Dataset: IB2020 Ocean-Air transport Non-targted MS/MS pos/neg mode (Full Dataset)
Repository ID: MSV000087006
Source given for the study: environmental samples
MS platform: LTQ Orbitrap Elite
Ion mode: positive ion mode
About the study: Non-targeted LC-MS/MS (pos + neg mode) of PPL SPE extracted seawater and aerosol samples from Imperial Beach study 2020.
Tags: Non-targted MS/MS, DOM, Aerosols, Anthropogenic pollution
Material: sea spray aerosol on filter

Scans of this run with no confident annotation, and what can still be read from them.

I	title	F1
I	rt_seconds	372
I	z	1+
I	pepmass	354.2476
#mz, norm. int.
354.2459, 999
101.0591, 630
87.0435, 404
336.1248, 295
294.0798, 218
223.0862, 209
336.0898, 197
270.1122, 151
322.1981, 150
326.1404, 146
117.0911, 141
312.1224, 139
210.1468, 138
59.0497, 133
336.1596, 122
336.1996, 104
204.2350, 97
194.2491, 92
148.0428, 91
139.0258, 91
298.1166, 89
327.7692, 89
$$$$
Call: Tentative composition C16H36NO7+. The call may need more than this one scan.

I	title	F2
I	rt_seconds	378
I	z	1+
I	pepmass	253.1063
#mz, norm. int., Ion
253.1055, 999, C13H17O5+ (precursor)
183.0648, 86, C9H11O4+
193.0856, 76, C11H13O3+
235.0954, 63, C13H15O4+
225.0904, 53, 
151.0751, 40, C9H11O2+
235.1678, 27, 
235.0745, 23, 
235.1288, 22, 
165.0548, 21, C9H9O3+
193.1219, 15, 
225.0560, 15, 
225.1249, 14, 
217.1584, 12, 
211.0741, 11, 
197.0942, 11, 
217.1204, 11, 
207.1368, 10, 
207.0801, 10, 
211.1111, 9, 
125.0955, 9, C8H13O+
133.1006, 9, C10H13+
$$$$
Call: Tentative composition C13H17O5+. Estimated probability 0.78.

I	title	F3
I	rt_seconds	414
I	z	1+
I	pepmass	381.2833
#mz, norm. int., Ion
59.0498, 999, C3H7O+
117.0904, 759, C6H13O2+
103.0748, 384, C5H11O2+
59.0468, 360, 
89.0592, 243, C4H9O2+
87.0799, 211, C5H11O+
73.0643, 208, C4H9O+
69.0703, 133, C5H9+
115.0747, 119, C6H11O2+
131.1062, 118, C7H15O2+
193.0821, 112, 
175.1327, 95, C9H19O3+
147.1010, 85, C7H15O3+
299.1794, 82, 
99.0801, 82, C6H11O+
151.0387, 81, 
223.0927, 76, 
251.1257, 72, 
101.0592, 69, C5H9O2+
161.1171, 64, C8H17O3+
101.0961, 59, C6H13O+
321.1128, 58, 
$$$$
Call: Ion C19H41O7+, likely [M+H]+ of C19H40O7; structure open. Class: Organooxygen compounds. This scan alone may not settle the call. Estimated probability 0.91.

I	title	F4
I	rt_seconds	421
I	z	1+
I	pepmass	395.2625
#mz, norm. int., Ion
87.0435, 999, C4H7O2+
59.0498, 149, C3H7O+
117.0905, 107, C6H13O2+
59.0468, 56, 
275.2090, 44, 
$$$$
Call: Tentative composition C19H39O8+. Another ion of the same compound would help confirm this. Estimated probability 0.63.

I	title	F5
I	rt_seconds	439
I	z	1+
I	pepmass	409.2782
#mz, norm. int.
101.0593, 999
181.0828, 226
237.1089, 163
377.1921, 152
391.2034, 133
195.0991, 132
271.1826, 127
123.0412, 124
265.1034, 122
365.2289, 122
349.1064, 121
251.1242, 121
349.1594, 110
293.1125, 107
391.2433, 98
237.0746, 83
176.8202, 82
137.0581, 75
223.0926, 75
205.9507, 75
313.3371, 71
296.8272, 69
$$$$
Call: Ion formula C20H41O8+; adduct and structure open. This scan alone may not settle the call.

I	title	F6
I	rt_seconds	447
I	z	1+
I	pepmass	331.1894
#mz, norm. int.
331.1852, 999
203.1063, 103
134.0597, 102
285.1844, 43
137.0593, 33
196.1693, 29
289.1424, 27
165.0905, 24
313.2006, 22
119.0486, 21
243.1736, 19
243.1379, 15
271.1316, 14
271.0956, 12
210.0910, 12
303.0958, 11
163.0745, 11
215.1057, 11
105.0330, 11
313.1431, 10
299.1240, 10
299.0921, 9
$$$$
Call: Losses from the precursor: C3H6 to 289.1424, CH2O2 to 285.1844. Low-mass fragments fit 165.0905 C10H13O2+, 137.0593 C8H9O2+.

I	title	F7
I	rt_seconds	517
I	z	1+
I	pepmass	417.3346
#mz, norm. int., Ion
273.2203, 999, C19H29O+
274.2237, 344, 
255.2099, 316, C19H27+
256.2133, 110, 
417.3350, 92, C27H45O3+ (precursor)
$$$$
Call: Tentatively Tigogenin, CC1CCC2(OC1)OC1CC3C4CCC5CC(O)CCC5(C)C4CCC3(C)C1C2C (C27H44O3, [M+H]+). Class: Prenol lipids. Estimated probability 0.65.
Chance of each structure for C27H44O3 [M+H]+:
- Tigogenin, CC1CCC2(OC1)OC1CC3C4CCC5CC(O)CCC5(C)C4CCC3(C)C1C2C, p=65%
- CC1CCC2(OC1)OC1CC3C4CCC5CCC(O)CC5(C)C4CCC3(C)C1C2C, p=4%
- other, p=31%

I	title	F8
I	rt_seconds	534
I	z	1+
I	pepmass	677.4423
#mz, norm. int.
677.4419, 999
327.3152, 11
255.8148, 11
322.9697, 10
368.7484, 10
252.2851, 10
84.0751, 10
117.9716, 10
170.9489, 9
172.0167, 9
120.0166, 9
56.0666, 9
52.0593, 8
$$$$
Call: Ion formula C33H66NaO12+; adduct and structure open. Another ion of the same compound would help confirm this.

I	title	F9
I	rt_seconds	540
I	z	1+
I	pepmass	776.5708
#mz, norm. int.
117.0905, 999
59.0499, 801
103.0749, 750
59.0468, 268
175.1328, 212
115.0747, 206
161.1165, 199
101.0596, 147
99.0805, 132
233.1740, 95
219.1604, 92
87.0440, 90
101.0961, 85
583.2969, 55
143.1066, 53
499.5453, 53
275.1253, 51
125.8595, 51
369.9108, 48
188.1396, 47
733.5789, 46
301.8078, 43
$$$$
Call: Low-mass fragments fit 161.1165 C8H17O3+, 117.0905 C6H13O2+, 115.0747 C6H11O2+, 103.0749 C5H11O2+, 101.0961 C6H13O+, 101.0596 C5H9O2+, 87.0440 C4H7O2+.

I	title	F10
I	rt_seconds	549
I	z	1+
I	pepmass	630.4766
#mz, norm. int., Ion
59.0495, 999, C3H7O+
117.0905, 929, C6H13O2+
103.0748, 471, C5H11O2+
131.1062, 468, C7H15O2+
87.0799, 398, C5H11O+
101.0955, 318, C6H13O+
145.1218, 242, C8H17O2+
73.0643, 214, C4H9O+
115.0748, 195, C6H11O2+
175.1322, 159, C9H19O3+
59.0465, 155, 
161.1165, 123, C8H17O3+
89.0592, 90, C4H9O2+
83.0852, 85, C6H11+
99.0799, 65, C6H11O+
159.1373, 63, C9H19O2+
143.1061, 61, C8H15O2+
219.1581, 60, C11H23O4+
189.1473, 59, C10H21O3+
147.1005, 56, C7H15O3+
101.0590, 53, C5H9O2+
233.1730, 49, C12H25O4+
$$$$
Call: Tentative composition C31H68NO11+. The call may need more than this one scan. Estimated probability 0.64.

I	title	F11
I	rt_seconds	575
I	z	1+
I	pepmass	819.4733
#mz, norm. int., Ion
421.2309, 999, C18H39NaO7P+
321.1428, 405, C12H27NaO6P+
357.1470, 276, 
101.0593, 241, C5H9O2+
87.0436, 149, C4H7O2+
146.9809, 118, 
640.2798, 71, 
563.6398, 69, 
302.7118, 65, 
98.9250, 65, 
64.8827, 65, 
207.8614, 65, 
782.0751, 63, 
315.7922, 63, 
121.9279, 63, 
305.8064, 61, 
500.2336, 60, 
340.9573, 60, 
97.8812, 59, 
61.9689, 59, 
83.0496, 59, C5H7O+
101.9532, 59, 
$$$$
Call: Tentative composition C36H78NaO14P2+. Estimated probability 0.79.

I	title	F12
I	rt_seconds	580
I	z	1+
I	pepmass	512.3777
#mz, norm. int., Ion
87.0435, 999, C4H7O2+
59.0498, 127, C3H7O+
117.0904, 112, C6H13O2+
101.0955, 87, C6H13O+
59.0467, 41, 
$$$$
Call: Tentative composition C25H54NO9+. Another ion of the same compound would help confirm this. Estimated probability 0.61.

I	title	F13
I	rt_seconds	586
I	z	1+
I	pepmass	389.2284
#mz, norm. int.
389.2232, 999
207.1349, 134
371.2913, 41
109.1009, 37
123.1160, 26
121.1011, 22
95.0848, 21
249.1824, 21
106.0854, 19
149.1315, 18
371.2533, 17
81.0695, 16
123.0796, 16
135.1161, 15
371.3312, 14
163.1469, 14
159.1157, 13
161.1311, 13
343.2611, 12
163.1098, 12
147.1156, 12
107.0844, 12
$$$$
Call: Low-mass fragments fit 149.1315 C11H17+, 135.1161 C10H15+, 123.1160 C9H15+, 123.0796 C8H11O+, 121.1011 C9H13+, 109.1009 C8H13+, 106.0854 C4H12NO2+, 95.0848 C7H11+, 81.0695 C6H9+.

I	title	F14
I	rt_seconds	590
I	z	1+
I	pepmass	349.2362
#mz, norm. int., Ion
217.1581, 999, C15H21O+
145.0855, 359, C7H13O3+
349.2368, 333, C21H33O4+ (precursor)
197.1167, 308, C11H17O3+
165.0906, 174, C10H13O2+
193.0854, 129, C11H13O3+
161.0957, 115, C11H13O+
331.2266, 92, 
257.1895, 77, C18H25O+
299.2000, 63, C20H27O2+
127.0750, 55, C7H11O2+
89.0593, 53, 
255.1741, 48, C18H23O+
133.0857, 41, 
$$$$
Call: Tentatively COC(=O)CC1(C)CCC2(O1)C(C)=CC(=O)C1C(C)(C)CCCC12C (C21H32O4, [M+H]+). Class: Prenol lipids. Estimated probability 0.59.
Chance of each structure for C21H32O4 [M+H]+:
- COC(=O)CC1(C)CCC2(O1)C(C)=CC(=O)C1C(C)(C)CCCC12C, p=59%
- other, p=41%

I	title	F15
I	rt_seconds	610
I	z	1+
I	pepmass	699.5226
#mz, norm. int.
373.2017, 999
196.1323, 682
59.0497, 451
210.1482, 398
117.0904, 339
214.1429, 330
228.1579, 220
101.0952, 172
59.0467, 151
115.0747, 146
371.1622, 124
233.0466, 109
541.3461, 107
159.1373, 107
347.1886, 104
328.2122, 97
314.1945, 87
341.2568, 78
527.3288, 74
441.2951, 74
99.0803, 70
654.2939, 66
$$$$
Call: Low-mass fragments fit 159.1373 C9H19O2+, 117.0904 C6H13O2+, 115.0747 C6H11O2+, 101.0952 C6H13O+, 99.0803 C6H11O+.

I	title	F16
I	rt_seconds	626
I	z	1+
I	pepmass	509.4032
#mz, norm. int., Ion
89.0592, 999, 
109.1007, 808, C8H13+
261.0217, 719, 
133.0854, 705, 
121.1010, 535, C9H13+
83.0856, 465, C6H11+
340.9891, 447, 
107.0854, 427, C8H11+
95.0854, 426, C7H11+
341.1665, 419, 
85.1012, 367, C6H13+
293.2007, 359, 
81.0700, 353, C6H9+
123.1166, 345, C9H15+
71.0857, 333, C5H11+
97.1012, 318, C7H13+
133.1010, 317, C10H13+
487.3405, 302, 
159.1168, 294, C12H15+
499.0390, 261, 
255.1542, 259, 
135.1160, 254, C10H15+
$$$$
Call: Ion C27H57O8+, likely [M+H]+ of C27H56O8; structure open. Class: Organooxygen compounds. This scan alone may not settle the call. Estimated probability 0.92.
Chance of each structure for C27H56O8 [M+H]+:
- CCCCCCCCCCCCCOCCOCCOCCOCCOCCOCCOCCO, p=30%
- CC(C)CCCCCCCCCCOCCOCCOCCOCCOCCOCCOCCO, p=9%
- other, p=61%

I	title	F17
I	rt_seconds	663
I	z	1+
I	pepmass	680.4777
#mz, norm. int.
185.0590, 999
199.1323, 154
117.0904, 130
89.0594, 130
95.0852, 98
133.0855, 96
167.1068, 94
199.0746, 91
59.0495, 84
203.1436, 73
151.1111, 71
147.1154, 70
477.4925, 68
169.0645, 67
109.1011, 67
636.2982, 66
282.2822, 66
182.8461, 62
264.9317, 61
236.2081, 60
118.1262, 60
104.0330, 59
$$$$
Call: Ion formula C42H67NO4P+; adduct and structure open. Another ion of the same compound would help confirm this.

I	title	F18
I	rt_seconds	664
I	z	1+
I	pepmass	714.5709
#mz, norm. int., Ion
71.0851, 999, C5H11+
117.0904, 645, C6H13O2+
59.0494, 502, C3H7O+
57.0703, 255, C4H9+
115.0744, 179, C6H11O2+
101.0955, 163, C6H13O+
89.0593, 141, 
109.1000, 130, C8H13+
175.1325, 128, C9H19O3+
83.0851, 121, C6H11+
95.0848, 116, C7H11+
113.1321, 115, C8H17+
111.1161, 111, C8H15+
69.0698, 103, C5H9+
121.0994, 103, 
87.0434, 100, C4H7O2+
171.1726, 98, C11H23O+
101.0587, 96, C5H9O2+
97.0640, 88, C6H9O+
99.0798, 78, C6H11O+
497.2353, 75, 
565.7715, 74, 
$$$$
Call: Ion C37H80NO11+, likely [M+NH4]+ of C37H76O11; structure open. Estimated probability 0.70.

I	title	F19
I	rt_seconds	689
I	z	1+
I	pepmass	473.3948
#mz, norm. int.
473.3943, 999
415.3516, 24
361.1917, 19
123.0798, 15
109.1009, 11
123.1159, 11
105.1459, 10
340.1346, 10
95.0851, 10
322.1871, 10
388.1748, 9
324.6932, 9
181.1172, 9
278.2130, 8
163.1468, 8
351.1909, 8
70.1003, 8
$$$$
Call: Tentative composition C29H54NaO3+. Another ion of the same compound would help confirm this.

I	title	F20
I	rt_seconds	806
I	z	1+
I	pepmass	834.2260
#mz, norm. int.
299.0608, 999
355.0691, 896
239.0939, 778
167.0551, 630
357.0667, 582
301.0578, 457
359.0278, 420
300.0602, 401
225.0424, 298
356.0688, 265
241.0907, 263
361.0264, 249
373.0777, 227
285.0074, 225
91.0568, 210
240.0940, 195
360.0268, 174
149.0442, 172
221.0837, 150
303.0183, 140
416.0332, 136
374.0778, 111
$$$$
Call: Likely siloxane background ion. Estimated probability 0.95.

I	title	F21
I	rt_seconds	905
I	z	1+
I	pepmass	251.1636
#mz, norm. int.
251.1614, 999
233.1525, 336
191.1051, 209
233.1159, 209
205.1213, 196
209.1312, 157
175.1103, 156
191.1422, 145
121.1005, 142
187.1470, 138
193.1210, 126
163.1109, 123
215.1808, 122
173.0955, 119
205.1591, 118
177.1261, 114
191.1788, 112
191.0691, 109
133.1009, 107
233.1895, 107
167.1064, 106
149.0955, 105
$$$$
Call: Losses from the precursor: H2O to 233.1525, C2H6O to 205.1213, C2H4O2 to 191.1422, CH2O2 + H2O to 187.1470. Low-mass fragments fit 167.1064 C10H15O2+, 163.1109 C11H15O+, 149.0955 C10H13O+, 133.1009 C10H13+, 121.1005 C9H13+.

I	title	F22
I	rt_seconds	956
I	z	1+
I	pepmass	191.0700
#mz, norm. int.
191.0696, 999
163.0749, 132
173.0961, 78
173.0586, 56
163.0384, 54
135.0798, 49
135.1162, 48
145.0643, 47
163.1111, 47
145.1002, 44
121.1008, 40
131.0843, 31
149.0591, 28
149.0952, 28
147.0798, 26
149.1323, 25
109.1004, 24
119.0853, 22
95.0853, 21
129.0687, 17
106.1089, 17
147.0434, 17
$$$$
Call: Tentative composition C11H11O3+.
